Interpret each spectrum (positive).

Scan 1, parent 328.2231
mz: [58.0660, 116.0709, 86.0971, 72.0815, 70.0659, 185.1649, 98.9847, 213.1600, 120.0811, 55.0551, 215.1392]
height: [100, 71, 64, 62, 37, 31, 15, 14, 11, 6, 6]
label: ["C3H8N+", "C5H10NO2+", "C5H12N+", "C4H10N+", "C4H8N+", "C10H21N2O+", null, "C11H21N2O2+", "C8H10N+", "C4H7+", "C10H19N2O3+"]
Assignment: Tentatively Leu-Val-Pro, CC(C)CC(N)C(=O)NC(C(=O)N1CCCC1C(=O)O)C(C)C or a related isomer (C16H29N3O4, [M+H]+). CE 27.5.
Candidates for C16H29N3O4 [M+H]+, with the chance of each: Ile-Val-Pro, CCC(C)C(N)C(=O)NC(C(=O)N1CCCC1C(=O)O)C(C)C: 0.10; Val-Ile-Pro, CCC(C)C(NC(=O)C(N)C(C)C)C(=O)N1CCCC1C(=O)O: 0.08; Leu-Val-Pro, CC(C)CC(N)C(=O)NC(C(=O)N1CCCC1C(=O)O)C(C)C: 0.06; Val-Leu-Pro, CC(C)CC(NC(=O)C(N)C(C)C)C(=O)N1CCCC1C(=O)O: 0.04; something else: 0.72

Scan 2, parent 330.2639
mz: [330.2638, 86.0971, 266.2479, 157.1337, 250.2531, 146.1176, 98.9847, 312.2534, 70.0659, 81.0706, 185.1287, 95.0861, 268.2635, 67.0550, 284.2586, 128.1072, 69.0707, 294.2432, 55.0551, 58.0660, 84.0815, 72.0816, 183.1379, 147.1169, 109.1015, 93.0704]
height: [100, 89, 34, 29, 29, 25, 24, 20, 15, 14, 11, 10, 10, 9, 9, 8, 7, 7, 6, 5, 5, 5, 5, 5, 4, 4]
label: ["C18H36NO4+ precursor", "C5H12N+", "C17H32NO+", null, "C17H32N+", "C7H16NO2+", null, "C18H34NO3+", "C4H8N+", "C6H9+", null, "C7H11+", "C17H34NO+", "C5H7+", "C17H34NO2+", "C7H14NO+", "C5H9+", "C18H32NO2+", "C4H7+", "C3H8N+", "C5H10N+", "C4H10N+", "C11H19O2+", "C11H15+", "C8H13+", "C7H9+"]
Assignment: Ion C18H36NO4+, likely [M+H]+ of C18H35NO4; structure open. CE 27.5.

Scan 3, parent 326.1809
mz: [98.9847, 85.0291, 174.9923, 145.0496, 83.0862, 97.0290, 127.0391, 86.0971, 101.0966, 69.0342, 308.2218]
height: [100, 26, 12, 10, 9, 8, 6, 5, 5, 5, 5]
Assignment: Ion C13H28NO8+, likely [M+NH4]+ of C13H24O8; structure open. Some main peaks are unassigned, so the spectrum may be mixed. CE 27.5.

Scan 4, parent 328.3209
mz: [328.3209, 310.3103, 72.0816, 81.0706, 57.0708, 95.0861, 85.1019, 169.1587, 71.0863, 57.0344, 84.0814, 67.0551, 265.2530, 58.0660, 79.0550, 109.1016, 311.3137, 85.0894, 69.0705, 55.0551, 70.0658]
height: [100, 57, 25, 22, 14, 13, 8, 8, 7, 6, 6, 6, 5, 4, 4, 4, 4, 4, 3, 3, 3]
label: ["C20H42NO2+ precursor", "C20H40NO+", "C4H10N+", "C6H9+", "C4H9+", "C7H11+", "C6H13+", "C11H21O+", "C5H11+", "C3H5O+", "C5H10N+", "C5H7+", "C18H33O+", "C3H8N+", "C6H7+", "C8H13+", null, null, "C5H9+", "C4H7+", "C4H8N+"]
Assignment: Ion C20H42NO2+, likely [M+H]+ of C20H41NO2; structure open. Class: Organooxygen compounds. CE 27.5.

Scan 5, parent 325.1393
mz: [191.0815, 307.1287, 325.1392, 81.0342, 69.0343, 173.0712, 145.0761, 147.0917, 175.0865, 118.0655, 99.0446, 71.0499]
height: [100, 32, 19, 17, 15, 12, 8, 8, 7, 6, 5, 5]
label: ["C10H11N2O2+ (piece *n1c(=O)c(=O)[nH]c2cc(C)c(C)cc21)", "C15H19N2O5+", "C15H21N2O6+ precursor", "C5H5O+", "C4H5O+", "C10H9N2O+", "C9H9N2+", "C9H11N2+", "C10H11N2O+", "C8H8N+", "C5H7O2+", "C4H7O+"]
Assignment: [M+H]+ of C15H20N2O6, probably Quinoxalinedione + 2Methyl +, Cc1cc2[nH]c(=O)c(=O)n(CC(O)C(O)C(O)CO)c2cc1C. CE 27.5.
Candidates for C15H20N2O6 [M+H]+, with the chance of each: Quinoxalinedione + 2Methyl +, Cc1cc2[nH]c(=O)c(=O)n(CC(O)C(O)C(O)CO)c2cc1C: 0.83; something else: 0.17

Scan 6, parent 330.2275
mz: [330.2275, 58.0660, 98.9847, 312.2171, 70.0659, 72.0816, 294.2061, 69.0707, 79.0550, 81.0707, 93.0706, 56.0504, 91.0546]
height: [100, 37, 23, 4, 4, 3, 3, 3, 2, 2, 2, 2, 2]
label: ["C17H32NO5+ precursor", "C3H8N+", null, "C17H30NO4+", "C4H8N+", "C4H10N+", "C17H28NO3+", "C5H9+", "C6H7+", "C6H9+", "C7H9+", "C3H6N+", "C7H7+"]
Assignment: Tentative composition C17H32NO5+. CE 27.5.

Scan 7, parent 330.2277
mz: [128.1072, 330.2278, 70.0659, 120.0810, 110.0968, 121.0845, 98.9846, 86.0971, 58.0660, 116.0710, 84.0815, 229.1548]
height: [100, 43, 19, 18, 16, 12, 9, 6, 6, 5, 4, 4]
label: ["C7H14NO+", "C17H32NO5+ precursor", "C4H8N+", "C8H10N+", "C7H12N+", null, null, "C5H12N+", "C3H8N+", "C5H10NO2+", "C5H10N+", null]
Assignment: Ion C17H32NO5+, likely [M+H]+ of C17H31NO5; structure open. CE 27.5.

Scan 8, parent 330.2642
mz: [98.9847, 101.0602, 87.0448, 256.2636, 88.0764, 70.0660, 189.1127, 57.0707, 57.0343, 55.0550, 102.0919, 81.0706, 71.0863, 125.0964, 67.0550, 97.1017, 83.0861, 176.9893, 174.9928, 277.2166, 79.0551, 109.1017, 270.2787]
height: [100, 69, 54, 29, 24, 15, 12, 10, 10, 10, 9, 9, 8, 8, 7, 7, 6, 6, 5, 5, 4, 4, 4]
label: [null, "C5H9O2+", "C4H7O2+", "C16H34NO+", null, null, "C9H17O4+", "C4H9+", "C3H5O+", "C4H7+", null, "C6H9+", "C5H11+", "C8H13O+", "C5H7+", "C7H13+", "C6H11+", null, null, "C18H29O2+", "C6H7+", "C8H13+", null]
Assignment: The ion is C18H36NO4+. CE 27.5.

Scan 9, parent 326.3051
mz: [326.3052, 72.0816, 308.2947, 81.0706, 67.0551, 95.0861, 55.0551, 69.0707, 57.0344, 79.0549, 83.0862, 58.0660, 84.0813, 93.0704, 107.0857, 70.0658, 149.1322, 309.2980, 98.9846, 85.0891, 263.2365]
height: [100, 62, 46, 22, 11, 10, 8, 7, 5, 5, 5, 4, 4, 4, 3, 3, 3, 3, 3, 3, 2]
label: ["C20H40NO2+ precursor", "C4H10N+", "C20H38NO+", "C6H9+", "C5H7+", "C7H11+", "C4H7+", "C5H9+", "C3H5O+", "C6H7+", "C6H11+", "C3H8N+", "C5H10N+", "C7H9+", "C8H11+", "C4H8N+", "C11H17+", null, null, null, "C18H31O+"]
Assignment: Ion C20H40NO2+, likely [M+H]+ of C20H39NO2; structure open. CE 27.5.

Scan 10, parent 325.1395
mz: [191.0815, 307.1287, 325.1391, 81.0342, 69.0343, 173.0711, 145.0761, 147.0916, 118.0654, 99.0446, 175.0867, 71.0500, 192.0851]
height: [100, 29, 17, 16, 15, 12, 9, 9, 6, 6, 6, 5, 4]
label: ["C10H11N2O2+ (piece *n1c(=O)c(=O)[nH]c2cc(C)c(C)cc21)", "C15H19N2O5+", "C15H21N2O6+ precursor", "C5H5O+", "C4H5O+", "C10H9N2O+", "C9H9N2+", "C9H11N2+", "C8H8N+", "C5H7O2+", "C10H11N2O+", "C4H7O+", null]
Assignment: [M+H]+ of C15H20N2O6, probably Quinoxalinedione + 2Methyl +, Cc1cc2[nH]c(=O)c(=O)n(CC(O)C(O)C(O)CO)c2cc1C. CE 27.5.
Candidates for C15H20N2O6 [M+H]+, with the chance of each: Quinoxalinedione + 2Methyl +, Cc1cc2[nH]c(=O)c(=O)n(CC(O)C(O)C(O)CO)c2cc1C: 0.77; Cc1cc2[nH]c(=O)c(=O)[nH]c2c(CC(O)C(O)C(O)CO)c1C: 0.05; something else: 0.18

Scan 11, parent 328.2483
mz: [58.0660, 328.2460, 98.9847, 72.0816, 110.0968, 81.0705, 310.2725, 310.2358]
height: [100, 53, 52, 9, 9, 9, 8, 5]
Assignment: By mass alone: 110.0968 C7H12N+, 81.0705 C6H9+. CE 27.5.

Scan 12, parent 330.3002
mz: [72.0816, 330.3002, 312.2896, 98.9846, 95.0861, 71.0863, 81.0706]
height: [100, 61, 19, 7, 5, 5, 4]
label: ["C4H10N+", "C19H40NO3+ precursor", "C19H38NO2+", null, "C7H11+", "C5H11+", "C6H9+"]
Assignment: Ion C19H40NO3+, likely [M+H]+ of C19H39NO3; structure open. CE 27.5.

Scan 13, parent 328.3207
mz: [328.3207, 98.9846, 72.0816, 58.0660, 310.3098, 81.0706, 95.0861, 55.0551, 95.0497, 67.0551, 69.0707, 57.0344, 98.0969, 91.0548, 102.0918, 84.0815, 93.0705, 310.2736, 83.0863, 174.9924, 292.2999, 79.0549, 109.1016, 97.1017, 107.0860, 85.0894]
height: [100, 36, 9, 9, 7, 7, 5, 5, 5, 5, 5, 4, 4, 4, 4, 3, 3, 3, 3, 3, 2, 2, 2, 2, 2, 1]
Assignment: Mass differences fit H2O to 310.3098. By mass alone: 109.1016 C8H13+, 102.0918 C5H12NO+, 98.0969 C6H12N+, 97.1017 C7H13+, 95.0861 C7H11+, 95.0497 C6H7O+, 93.0705 C7H9+, 91.0548 C7H7+, 84.0815 C5H10N+, 81.0706 C6H9+, 79.0549 C6H7+. CE 27.5.

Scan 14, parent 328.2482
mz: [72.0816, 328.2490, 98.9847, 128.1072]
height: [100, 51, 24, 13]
label: ["C4H10N+", "C18H34NO4+ precursor", null, "C7H14NO+"]
Assignment: Tentative composition C18H34NO4+. The call may need more than this one scan. CE 27.5.
Candidates for C18H33NO4 [M+H]+, with the chance of each: 10-nitrooleic acid, CCCCCCCCC(=CCCCCCCCC(=O)O)[N+](=O)[O-]: 0.15; 9-nitrooctadecenoic acid, CCCCCCCCC=C(CCCCCCCC(=O)O)[N+](=O)[O-]: 0.04; something else: 0.81

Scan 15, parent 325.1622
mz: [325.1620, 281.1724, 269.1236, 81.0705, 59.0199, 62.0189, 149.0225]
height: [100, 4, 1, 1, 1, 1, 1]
label: ["C15H26NaO6+ precursor", "C14H26NaO4+", null, "C6H9+", null, null, null]
Assignment: Tentative composition C15H26NaO6+. CE 27.5.
Candidates for C15H26O6 [M+Na]+, with the chance of each: 2-[(1S)-1,2-dihydroxyundecyl]-3,4-dihydroxy-2H-furan-5-one, CCCCCCCCCC(O)C(O)C1OC(=O)C(O)=C1O: 0.12; something else: 0.88
